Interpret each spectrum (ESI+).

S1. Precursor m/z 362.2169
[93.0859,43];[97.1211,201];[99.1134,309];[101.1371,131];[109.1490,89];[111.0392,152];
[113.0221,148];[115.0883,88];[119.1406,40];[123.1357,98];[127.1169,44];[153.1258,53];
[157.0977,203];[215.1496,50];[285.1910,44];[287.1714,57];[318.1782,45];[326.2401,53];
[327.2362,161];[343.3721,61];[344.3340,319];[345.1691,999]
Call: The ion is C17H32NO7+. A better scan would help confirm this. Some main peaks are unassigned, so the spectrum may be mixed. Retention time: 13.9 min.

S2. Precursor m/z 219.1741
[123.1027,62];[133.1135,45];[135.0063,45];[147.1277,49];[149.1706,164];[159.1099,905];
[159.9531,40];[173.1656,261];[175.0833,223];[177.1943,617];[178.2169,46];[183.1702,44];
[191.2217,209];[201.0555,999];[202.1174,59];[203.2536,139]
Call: Best ion formula, uncertain: C15H23O+. A better scan would help confirm this. Some main peaks are unassigned, so the spectrum may be mixed. Retention time: 14.0 min.

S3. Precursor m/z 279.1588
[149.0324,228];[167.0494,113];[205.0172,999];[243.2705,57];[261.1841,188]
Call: The ion is C16H23O4+. A better scan would help confirm this. Some main peaks are unassigned, so the spectrum may be mixed. Retention time: 14.0 min.

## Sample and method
Species: Homo sapiens
Mass spectrometer: LTQ Orbitrap Velos
Material: hepatocarcinoma cell line cells
Extract: chloroform/methanol lipid phase (MPLEx)
Method: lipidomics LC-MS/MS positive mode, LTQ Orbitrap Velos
Treatment: Ebola virus infection
Time: 8 h
Study: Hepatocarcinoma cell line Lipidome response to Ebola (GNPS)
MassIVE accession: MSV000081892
